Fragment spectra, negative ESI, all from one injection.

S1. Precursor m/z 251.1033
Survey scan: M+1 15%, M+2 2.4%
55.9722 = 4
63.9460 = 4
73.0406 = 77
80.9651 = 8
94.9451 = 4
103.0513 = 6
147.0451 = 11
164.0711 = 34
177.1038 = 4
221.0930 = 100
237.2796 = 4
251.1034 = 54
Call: Mass differences fit CH2O to 221.0930. Likely Ser-phe, NC(CO)C(=O)NC(Cc1ccccc1)C(=O)O or a close isomer (C12H16N2O4, [M-H]-). Class: Carboxylic acids and derivatives. (p = 0.89). RT = 3.0 min Energy setting: 30.
Chance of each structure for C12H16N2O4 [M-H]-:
  Ser-phe, NC(CO)C(=O)NC(Cc1ccccc1)C(=O)O: 0.89
  other: 0.11

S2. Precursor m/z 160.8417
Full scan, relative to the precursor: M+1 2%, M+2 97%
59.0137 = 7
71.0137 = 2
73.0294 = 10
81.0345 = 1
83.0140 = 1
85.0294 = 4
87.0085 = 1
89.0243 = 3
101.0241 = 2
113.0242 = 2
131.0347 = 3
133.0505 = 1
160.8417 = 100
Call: No confident formula. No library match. RT = 3.0 min Energy setting: 30.

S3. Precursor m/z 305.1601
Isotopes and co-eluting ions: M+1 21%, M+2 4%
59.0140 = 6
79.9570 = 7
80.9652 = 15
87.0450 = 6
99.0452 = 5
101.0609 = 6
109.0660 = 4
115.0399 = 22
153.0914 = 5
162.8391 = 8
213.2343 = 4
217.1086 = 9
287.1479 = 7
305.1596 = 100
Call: Best ion formula, uncertain: C14H25O7-. (p = 0.86). RT = 3.0 min Energy setting: 30.

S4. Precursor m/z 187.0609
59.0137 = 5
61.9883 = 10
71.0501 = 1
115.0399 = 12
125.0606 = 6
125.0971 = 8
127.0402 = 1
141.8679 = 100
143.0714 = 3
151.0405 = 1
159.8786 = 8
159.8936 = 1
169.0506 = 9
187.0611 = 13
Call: C8H11O5-; most likely C8H12O5 as [M-H]-. No structure assigned. Some main peaks are unassigned, so the spectrum may be mixed. The spectrum may be mixed. RT = 3.0 min Energy setting: 30.

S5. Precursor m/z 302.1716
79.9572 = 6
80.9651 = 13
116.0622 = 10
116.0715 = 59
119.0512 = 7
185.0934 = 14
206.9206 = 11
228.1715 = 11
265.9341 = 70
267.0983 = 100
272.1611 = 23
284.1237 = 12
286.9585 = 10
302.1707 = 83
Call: Best ion formula, uncertain: C13H24N3O5-. Some main peaks are unassigned, so the spectrum may be mixed. The spectrum may be mixed. RT = 3.0 min Energy setting: 30.

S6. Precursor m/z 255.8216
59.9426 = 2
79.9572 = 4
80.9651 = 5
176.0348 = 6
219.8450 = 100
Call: Likely inorganic or metal-containing ion. (p = 0.65). RT = 3.0 min Energy setting: 30.

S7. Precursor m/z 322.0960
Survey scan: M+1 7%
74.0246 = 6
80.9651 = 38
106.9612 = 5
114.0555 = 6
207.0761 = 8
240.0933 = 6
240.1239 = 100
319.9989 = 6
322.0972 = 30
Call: Ranked ion formulas (unconfirmed): C12H20NO7S-, score 0.53. If right, neutral C12H21NO7S, [M-H]-. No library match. RT = 3.0 min Energy setting: 30.

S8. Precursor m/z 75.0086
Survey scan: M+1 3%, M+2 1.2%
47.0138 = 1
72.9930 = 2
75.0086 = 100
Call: Mass differences fit CO to 47.0138. Composition C2H3O3-; not identified further. This scan alone may not settle the call. RT = 3.0 min Energy setting: 30.

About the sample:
Species: Mus musculus
Instrument: Thermo Orbitrap Exploris 120
Study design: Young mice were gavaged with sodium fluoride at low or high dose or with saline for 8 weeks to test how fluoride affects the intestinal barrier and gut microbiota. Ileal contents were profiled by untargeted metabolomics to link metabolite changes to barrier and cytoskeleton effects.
Sample metadata: extract: 80% methanol-water; dose: 12 mg/kg; strain: C57BL/6J; material: ileal contents; time: 8 weeks; treatment: sodium fluoride (gavage)
Dataset: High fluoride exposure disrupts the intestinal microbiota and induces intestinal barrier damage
